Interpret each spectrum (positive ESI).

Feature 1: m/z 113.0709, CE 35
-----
Peak: 54.034 / 34 [C3H4N+ (C2H5NO lost)]
Peak: 55.054 / 8 [C4H7+ (CH2N2O lost)]
Peak: 56.049 / 16 [C3H6N+ (C2H3NO lost)]
Peak: 58.065 / 26 [C3H8N+ (C2HNO lost)]
Peak: 59.049 / 29 [C3H7O+ (C2H2N2 lost)]
Peak: 68.049 / 25 [C4H6N+ (CH3NO lost)]
Peak: 69.008 / 10 [C2HN2O+ (C3H8 lost)]
Peak: 69.045 / 15 [C3H5N2+ (C2H4O lost)]
Peak: 69.070 / 11
Peak: 70.065 / 14 [C4H8N+ (HNCO lost)]
Peak: 71.060 / 11 [C3H7N2+ (C2H2O lost)]
Peak: 83.060 / 100 [C4H7N2+ (CH2O lost)]
Peak: 84.081 / 12
Peak: 85.076 / 15 [C4H9N2+ (CO lost)]
Peak: 86.060 / 97 [C4H8NO+ (HCN lost)]
Peak: 95.060 / 41 [C5H7N2+ (H2O lost)]
Peak: 96.081 / 18
Peak: 113.071 / 68 [precursor]
-----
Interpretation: Likely formula C5H8N2O ([M+H]+, ion C5H9N2O+). Confidence 0.82. The spectrum may be mixed. Retention 0.1 min.

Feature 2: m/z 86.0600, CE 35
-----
Peak: 56.049 / 6 [C3H6N+ (CH2O lost)]
Peak: 57.057 / 3
Peak: 58.053 / 12
Peak: 58.065 / 21 [C3H8N+ (CO lost)]
Peak: 68.049 / 6 [C4H6N+ (H2O lost)]
Peak: 69.008 / 3
Peak: 69.057 / 4
Peak: 69.070 / 3
Peak: 70.065 / 2
Peak: 71.073 / 6
Peak: 86.060 / 100 [precursor]
-----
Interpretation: Likely formula C4H7NO ([M+H]+, ion C4H8NO+). Confidence 0.79. The spectrum may be mixed. Retention 0.1 min.

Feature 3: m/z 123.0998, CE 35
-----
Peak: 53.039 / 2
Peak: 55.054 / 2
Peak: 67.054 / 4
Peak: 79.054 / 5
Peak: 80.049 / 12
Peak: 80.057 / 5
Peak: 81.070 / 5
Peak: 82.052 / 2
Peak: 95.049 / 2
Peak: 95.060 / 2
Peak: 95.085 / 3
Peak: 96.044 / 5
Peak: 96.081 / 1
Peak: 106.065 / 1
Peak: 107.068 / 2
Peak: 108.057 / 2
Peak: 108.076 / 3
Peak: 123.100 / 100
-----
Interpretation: Ion formula C8H12N+; adduct and structure open. The selected precursor is its M+1 isotope peak. Confidence 0.94. The spectrum may be mixed. Retention 0.3 min.

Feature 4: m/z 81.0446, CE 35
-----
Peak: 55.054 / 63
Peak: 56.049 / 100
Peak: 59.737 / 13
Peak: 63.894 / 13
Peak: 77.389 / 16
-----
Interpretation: Ion formula C4H5N2+; adduct and structure open. Another ion of the same compound would help confirm this. Much of the strong signal is not assigned to this ion. Retention 0.7 min.

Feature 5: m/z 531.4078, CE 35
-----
Peak: 71.085 / 4
Peak: 73.028 / 5 [C3H5O2+]
Peak: 85.101 / 3
Peak: 105.000 / 37 [C3H5O2S+]
Peak: 119.085 / 100 [C9H11+]
Peak: 133.065 / 12 [C9H9O+]
Peak: 273.189 / 3
Peak: 291.199 / 3
Peak: 345.210 / 9 [C18H33O4S+]
Peak: 531.409 / 9 [precursor]
-----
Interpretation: [M+H]+ of C30H58O5S; a weak lead is Didodecyl 3,3'-sulphinylbispropionate, CCCCCCCCCCCCOC(=O)CC[S+]([O-])CCC(=O)OCCCCCCCCCCCC or something close to it. Confidence 0.54. Retention 0.8 min.
Ranked candidates for C30H58O5S [M+H]+: Didodecyl 3,3'-sulphinylbispropionate, CCCCCCCCCCCCOC(=O)CC[S+]([O-])CCC(=O)OCCCCCCCCCCCC (0.54); something else (0.46)

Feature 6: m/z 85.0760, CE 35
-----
Peak: 56.049 / 3 [C3H6N+ (CH3N lost)]
Peak: 58.065 / 11 [C3H8N+ (HCN lost)]
Peak: 68.049 / 29 [C4H6N+ (NH3 lost)]
Peak: 85.076 / 100 [precursor]
-----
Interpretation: Likely formula C4H8N2 ([M+H]+, ion C4H9N2+). Confidence 0.71. Retention 0.9 min.
Ranked candidates for C4H8N2 [M+H]+: 4-aminobutanenitrile, N#CCCCN (0.09); 2-methylpropane-1,3-diimine, CC(C=N)C=N (0.04); something else (0.87)

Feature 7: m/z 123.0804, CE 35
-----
Peak: 53.039 / 3 [C4H5+ (C4H6O lost)]
Peak: 54.042 / 2
Peak: 55.054 / 3 [C4H7+ (C4H4O lost)]
Peak: 67.054 / 7 [C5H7+ (C3H4O lost)]
Peak: 79.054 / 8 [C6H7+ (C2H4O lost)]
Peak: 80.049 / 15
Peak: 80.058 / 6
Peak: 81.070 / 13 [C6H9+ (C2H2O lost)]
Peak: 82.073 / 2
Peak: 95.049 / 4 [C6H7O+ (C2H4 lost)]
Peak: 95.086 / 6 [C7H11+ (CO lost)]
Peak: 96.044 / 5
Peak: 96.081 / 2
Peak: 105.070 / 2 [C8H9+ (H2O lost)]
Peak: 107.068 / 3
Peak: 108.057 / 3 [C7H8O+•]
Peak: 108.076 / 4
Peak: 123.081 / 100 [precursor]
-----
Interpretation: Likely formula C8H10O ([M+H]+, ion C8H11O+). Class: Phenols. Confidence 0.97. The spectrum may be mixed. Retention 0.9 min.
Ranked candidates for C8H10O [M+H]+: 2,6-Xylenol, Cc1cccc(C)c1O (0.12); 2,3-dimethylphenol, Cc1cccc(O)c1C (0.07); 3,4-Xylenol, Cc1ccc(O)cc1C (0.06); 2,4-dimethylphenol, Cc1ccc(O)c(C)c1 (0.06); something else (0.69)

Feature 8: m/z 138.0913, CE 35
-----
Peak: 56.049 / 2 [C3H6N+ (C5H6O lost)]
Peak: 67.054 / 1 [C5H7+ (C3H5NO lost)]
Peak: 80.049 / 2 [C5H6N+ (C3H6O lost)]
Peak: 91.054 / 1 [C7H7+ (CH5NO lost)]
Peak: 93.070 / 3 [C7H9+ (CH3NO lost)]
Peak: 94.065 / 3 [C6H8N+ (C2H4O lost)]
Peak: 95.049 / 1 [C6H7O+ (C2H5N lost)]
Peak: 95.060 / 1
Peak: 95.073 / 5
Peak: 96.081 / 3 [C6H10N+ (C2H2O lost)]
Peak: 97.076 / 2
Peak: 108.081 / 1 [C7H10N+ (CH2O lost)]
Peak: 110.071 / 6
Peak: 110.097 / 2 [C7H12N+ (CO lost)]
Peak: 120.081 / 2 [C8H10N+ (H2O lost)]
Peak: 121.076 / 1
Peak: 121.089 / 4 [C8H11N+•]
Peak: 138.091 / 100 [precursor]
-----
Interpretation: Ion formula C8H12NO+; adduct and structure open. Confidence 1.00. Retention 1.3 min.

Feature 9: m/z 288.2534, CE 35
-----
Peak: 57.070 / 11 [C4H9+]
Peak: 70.065 / 17 [C4H8N+]
Peak: 71.086 / 5 [C5H11+]
Peak: 88.076 / 67 [C4H10NO+]
Peak: 106.086 / 100 [C4H12NO2+]
Peak: 136.062 / 11
Peak: 145.967 / 7
Peak: 153.980 / 7
Peak: 168.991 / 6
Peak: 196.986 / 31
Peak: 205.988 / 7
Peak: 214.997 / 10
Peak: 220.002 / 13
Peak: 227.201 / 31 [C14H27O2+ (C2H7NO lost)]
Peak: 247.095 / 8
Peak: 247.981 / 8
Peak: 265.992 / 8
Peak: 288.254 / 27 [precursor]
-----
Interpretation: [M+H]+ of C16H33NO3; a weak lead is Lauryl diethanolamide, CCCCCCCCCCCC(=O)N(CCO)CCO or something close to it. This scan alone may not settle the call. Confidence 0.52. Retention 1.6 min.
Ranked candidates for C16H33NO3 [M+H]+: Lauryl diethanolamide, CCCCCCCCCCCC(=O)N(CCO)CCO (0.52); something else (0.48)

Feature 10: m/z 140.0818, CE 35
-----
Peak: 54.034 / 6 [C3H4N+ (C3H6N2O lost)]
Peak: 55.054 / 7 [C4H7+ (C2H3N3O lost)]
Peak: 56.049 / 6 [C3H6N+ (C3H4N2O lost)]
Peak: 57.045 / 15 [C2H5N2+ (C4H5NO lost)]
Peak: 57.935 / 39
Peak: 58.029 / 21 [C2H4NO+ (C4H6N2 lost)]
Peak: 71.060 / 8 [C3H7N2+ (C3H3NO lost)]
Peak: 81.045 / 11 [C4H5N2+ (C2H5NO lost)]
Peak: 82.065 / 8 [C5H8N+ (CH2N2O lost)]
Peak: 95.060 / 7 [C5H7N2+ (CH3NO lost)]
Peak: 98.071 / 100 [C4H8N3+ (C2H2O lost)]
Peak: 98.961 / 17
Peak: 98.984 / 32
Peak: 99.055 / 15 [C4H7N2O+ (C2H3N lost)]
Peak: 99.092 / 9
Peak: 116.972 / 64
Peak: 122.071 / 47 [C6H8N3+ (H2O lost)]
Peak: 140.082 / 43 [precursor]
-----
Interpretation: Likely formula C6H9N3O ([M+H]+, ion C6H10N3O+). Confidence 0.83. The spectrum may be mixed. Retention 2.0 min.
Ranked candidates for C6H9N3O [M+H]+: 4-Amino-5-hydroxymethyl-2-methylpyrimidine, Cc1ncc(CO)c(=N)[nH]1 (0.04); N-(1-methylpyrazol-4-yl)acetamide, CC(=O)Nc1cnn(C)c1 (0.04); N-(5-methyl-1H-pyrazol-4-yl)acetamide, CC(=O)Nc1cn[nH]c1C (0.03); something else (0.89)

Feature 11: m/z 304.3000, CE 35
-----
Peak: 58.065 / 13 [C3H8N+]
Peak: 91.054 / 56 [C7H7+]
Peak: 135.081 / 3
Peak: 163.076 / 2
Peak: 212.237 / 22 [C14H30N+ (C7H8 lost)]
Peak: 304.301 / 100 [precursor]
-----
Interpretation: [M]+ of C21H38N; a weak lead is Benzododecinium, CCCCCCCCCCCC[N+](C)(C)Cc1ccccc1 or something close to it. Class: Benzene and substituted derivatives. Confidence 0.70. Retention 2.2 min.
Ranked candidates for C21H38N [M]+: Benzododecinium, CCCCCCCCCCCC[N+](C)(C)Cc1ccccc1 (0.70); something else (0.30)

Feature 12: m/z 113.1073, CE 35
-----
Peak: 54.034 / 10 [C3H4N+ (C3H9N lost)]
Peak: 55.054 / 1
Peak: 56.049 / 5 [C3H6N+ (C3H7N lost)]
Peak: 58.065 / 6 [C3H8N+ (C3H5N lost)]
Peak: 59.049 / 3
Peak: 60.044 / 2
Peak: 68.049 / 4 [C4H6N+ (C2H7N lost)]
Peak: 69.045 / 5 [C3H5N2+ (C3H8 lost)]
Peak: 69.070 / 3 [C5H9+ (CH4N2 lost)]
Peak: 70.065 / 3 [C4H8N+ (C2H5N lost)]
Peak: 83.060 / 48 [C4H7N2+ (C2H6 lost)]
Peak: 84.068 / 2
Peak: 84.081 / 3 [C5H10N+ (CH3N lost)]
Peak: 85.076 / 3 [C4H9N2+ (C2H4 lost)]
Peak: 86.060 / 14
Peak: 95.060 / 8
Peak: 96.081 / 3 [C6H10N+ (NH3 lost)]
Peak: 113.107 / 100 [precursor]
-----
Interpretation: [M+H]+ of C6H12N2; a weak lead is 1,4-Diazabicyclo[2.2.2]octane, C1CN2CCN1CC2 or something close to it. Confidence 0.55. The spectrum may be mixed. Retention 2.2 min.
Ranked candidates for C6H12N2 [M+H]+: 1,4-Diazabicyclo[2.2.2]octane, C1CN2CCN1CC2 (0.39); something else (0.61)

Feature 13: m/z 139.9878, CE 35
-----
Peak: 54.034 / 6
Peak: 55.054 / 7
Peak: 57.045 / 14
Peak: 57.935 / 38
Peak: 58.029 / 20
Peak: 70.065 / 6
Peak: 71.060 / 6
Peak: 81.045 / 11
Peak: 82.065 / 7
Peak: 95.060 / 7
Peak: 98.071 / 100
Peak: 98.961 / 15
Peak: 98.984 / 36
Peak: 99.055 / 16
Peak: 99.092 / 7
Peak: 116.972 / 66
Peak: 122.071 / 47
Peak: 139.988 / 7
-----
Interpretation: Not annotated. The spectrum may be mixed. Retention 2.3 min.

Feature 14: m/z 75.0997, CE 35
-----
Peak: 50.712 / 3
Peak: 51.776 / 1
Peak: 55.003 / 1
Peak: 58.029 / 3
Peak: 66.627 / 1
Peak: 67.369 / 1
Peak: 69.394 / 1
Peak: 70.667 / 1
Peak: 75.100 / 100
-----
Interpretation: Tentative composition C4H12N+. The selected precursor is its M+1 isotope peak. Retention 2.4 min.

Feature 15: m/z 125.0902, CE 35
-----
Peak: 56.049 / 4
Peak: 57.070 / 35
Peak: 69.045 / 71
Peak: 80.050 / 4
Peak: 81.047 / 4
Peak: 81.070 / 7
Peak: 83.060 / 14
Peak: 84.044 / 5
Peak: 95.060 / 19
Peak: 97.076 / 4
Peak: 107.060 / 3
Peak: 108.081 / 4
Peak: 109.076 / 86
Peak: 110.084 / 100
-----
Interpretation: Ion formula C6H10N3+; adduct and structure open. The selected precursor is its M+1 isotope peak. The spectrum may be mixed. Retention 2.4 min.

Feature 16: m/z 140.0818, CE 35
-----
Peak: 54.034 / 6 [C3H4N+ (C3H6N2O lost)]
Peak: 55.054 / 10 [C4H7+ (C2H3N3O lost)]
Peak: 56.049 / 6 [C3H6N+ (C3H4N2O lost)]
Peak: 57.045 / 14 [C2H5N2+ (C4H5NO lost)]
Peak: 57.935 / 35
Peak: 58.029 / 15 [C2H4NO+ (C4H6N2 lost)]
Peak: 71.060 / 7 [C3H7N2+ (C3H3NO lost)]
Peak: 81.045 / 9 [C4H5N2+ (C2H5NO lost)]
Peak: 82.065 / 9 [C5H8N+ (CH2N2O lost)]
Peak: 95.060 / 6 [C5H7N2+ (CH3NO lost)]
Peak: 98.071 / 100 [C4H8N3+ (C2H2O lost)]
Peak: 98.961 / 13
Peak: 98.984 / 29
Peak: 99.055 / 17 [C4H7N2O+ (C2H3N lost)]
Peak: 99.092 / 9
Peak: 116.972 / 50
Peak: 122.071 / 55 [C6H8N3+ (H2O lost)]
Peak: 140.082 / 54 [precursor]
-----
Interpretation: Likely formula C6H9N3O ([M+H]+, ion C6H10N3O+). Confidence 0.83. The spectrum may be mixed. Retention 2.5 min.
Ranked candidates for C6H9N3O [M+H]+: 4-Amino-5-hydroxymethyl-2-methylpyrimidine, Cc1ncc(CO)c(=N)[nH]1 (0.04); N-(1-methylpyrazol-4-yl)acetamide, CC(=O)Nc1cnn(C)c1 (0.04); N-(5-methyl-1H-pyrazol-4-yl)acetamide, CC(=O)Nc1cn[nH]c1C (0.03); something else (0.89)

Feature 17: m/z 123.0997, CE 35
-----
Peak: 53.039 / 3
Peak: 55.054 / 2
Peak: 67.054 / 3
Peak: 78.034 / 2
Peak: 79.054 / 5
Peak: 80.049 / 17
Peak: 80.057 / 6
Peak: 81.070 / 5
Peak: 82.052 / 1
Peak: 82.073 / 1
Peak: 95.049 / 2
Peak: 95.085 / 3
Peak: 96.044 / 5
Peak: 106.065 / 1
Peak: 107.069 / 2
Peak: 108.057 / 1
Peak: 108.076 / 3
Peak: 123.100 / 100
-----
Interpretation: Ion formula C8H12N+; adduct and structure open. The selected precursor is its M+1 isotope peak. Confidence 0.95. The spectrum may be mixed. Retention 2.6 min.

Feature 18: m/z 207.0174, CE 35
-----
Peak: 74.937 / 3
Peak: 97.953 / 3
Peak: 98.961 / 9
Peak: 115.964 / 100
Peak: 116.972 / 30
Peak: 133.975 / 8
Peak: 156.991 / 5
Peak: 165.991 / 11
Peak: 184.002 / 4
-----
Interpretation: Likely inorganic or metal-containing ion. Confidence 0.80. Retention 3.4 min.

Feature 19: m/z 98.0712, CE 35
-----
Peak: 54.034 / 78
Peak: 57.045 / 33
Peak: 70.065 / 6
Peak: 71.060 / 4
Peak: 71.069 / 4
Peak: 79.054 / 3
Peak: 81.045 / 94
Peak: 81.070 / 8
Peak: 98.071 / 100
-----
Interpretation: Mass differences fit NH3 to 81.045. Candidate ion formulas, none certain: C4H8N3+ (75% of fragment height). If right, neutral C4H7N3, [M+H]+. Under C4H8N3+: fragments: 81.045 C4H5N2+, 71.060 C3H7N2+, 57.045 C2H5N2+, 54.034 C3H4N+. The spectrum may be mixed. Retention 3.8 min.

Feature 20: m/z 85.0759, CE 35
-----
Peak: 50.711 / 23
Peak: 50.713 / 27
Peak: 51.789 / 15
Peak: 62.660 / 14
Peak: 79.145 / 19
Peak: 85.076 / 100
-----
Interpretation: Ion formula C4H9N2+; adduct and structure open. This scan alone may not settle the call. Retention 3.8 min.

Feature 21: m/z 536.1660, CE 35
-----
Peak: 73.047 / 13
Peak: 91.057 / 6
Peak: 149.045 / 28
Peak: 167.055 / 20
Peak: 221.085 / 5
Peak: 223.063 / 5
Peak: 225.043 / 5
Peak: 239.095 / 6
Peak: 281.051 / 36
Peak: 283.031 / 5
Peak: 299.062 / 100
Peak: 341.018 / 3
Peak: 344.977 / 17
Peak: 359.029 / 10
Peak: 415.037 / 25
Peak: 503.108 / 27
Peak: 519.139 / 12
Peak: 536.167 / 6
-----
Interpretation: Mass differences fit NH3 to 519.139. Fragments with one fitting formula: 149.045 C5H9O5+. Retention 4.2 min.

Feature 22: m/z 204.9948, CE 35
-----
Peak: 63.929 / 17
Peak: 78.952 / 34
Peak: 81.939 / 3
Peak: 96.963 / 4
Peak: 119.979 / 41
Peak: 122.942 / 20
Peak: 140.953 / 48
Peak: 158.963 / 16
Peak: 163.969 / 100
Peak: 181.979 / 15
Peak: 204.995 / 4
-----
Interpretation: Likely inorganic or metal-containing ion. Confidence 0.80. Retention 4.3 min.

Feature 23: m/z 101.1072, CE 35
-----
Peak: 56.049 / 14 [C3H6N+ (C2H7N lost)]
Peak: 57.070 / 11 [C4H9+ (CH4N2 lost)]
Peak: 58.065 / 13 [C3H8N+ (C2H5N lost)]
Peak: 59.060 / 23 [C2H7N2+ (C3H6 lost)]
Peak: 60.044 / 8
Peak: 71.060 / 3 [C3H7N2+ (C2H6 lost)]
Peak: 72.045 / 5
Peak: 73.076 / 3 [C3H9N2+ (C2H4 lost)]
Peak: 74.096 / 3 [C4H12N+ (HCN lost)]
Peak: 83.014 / 2
Peak: 83.060 / 16
Peak: 84.044 / 26
Peak: 84.081 / 8 [C5H10N+ (NH3 lost)]
Peak: 99.092 / 2
Peak: 101.107 / 100 [precursor]
-----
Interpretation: Likely formula C5H12N2 ([M+H]+, ion C5H13N2+). Confidence 0.99. The spectrum may be mixed. Retention 4.9 min.
Ranked candidates for C5H12N2 [M+H]+: N-Methylpiperazine, CN1CCNCC1 (0.11); 1,4-Diazacycloheptane, C1CNCCNC1 (0.08); 2-methylpiperazine, CC1CNCCN1 (0.04); something else (0.77)

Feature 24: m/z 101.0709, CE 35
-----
Peak: 56.049 / 14 [C3H6N+ (CH3NO lost)]
Peak: 57.070 / 20
Peak: 58.065 / 20 [C3H8N+ (HNCO lost)]
Peak: 59.060 / 24 [C2H7N2+ (C2H2O lost)]
Peak: 60.044 / 7 [C2H6NO+ (C2H3N lost)]
Peak: 71.060 / 5 [C3H7N2+ (CH2O lost)]
Peak: 73.076 / 4 [C3H9N2+ (CO lost)]
Peak: 74.096 / 6
Peak: 83.060 / 12 [C4H7N2+ (H2O lost)]
Peak: 84.044 / 28 [C4H6NO+ (NH3 lost)]
Peak: 84.081 / 11
Peak: 101.071 / 100 [precursor]
-----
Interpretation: Likely formula C4H8N2O ([M+H]+, ion C4H9N2O+). Confidence 0.88. The spectrum may be mixed. Retention 5.0 min.

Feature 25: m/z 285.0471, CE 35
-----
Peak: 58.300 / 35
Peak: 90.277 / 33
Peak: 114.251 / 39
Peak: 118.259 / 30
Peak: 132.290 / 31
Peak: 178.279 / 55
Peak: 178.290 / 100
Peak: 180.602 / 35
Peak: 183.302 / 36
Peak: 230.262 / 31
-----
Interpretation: Tentative composition C10H13N4O2S2+. This scan alone may not settle the call. Much of the strong signal is not assigned to this ion. Retention 5.2 min.

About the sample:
Organism: Homo sapiens
Mass spectrometer: Thermo Orbitrap Fusion Lumos Tribrid
This injection: method: HILIC positive mode; clinical group: leukemia; material: pre-infusion CD19 CAR-T cells; sample source: CAR-T cells; outcome: Short term responders
Data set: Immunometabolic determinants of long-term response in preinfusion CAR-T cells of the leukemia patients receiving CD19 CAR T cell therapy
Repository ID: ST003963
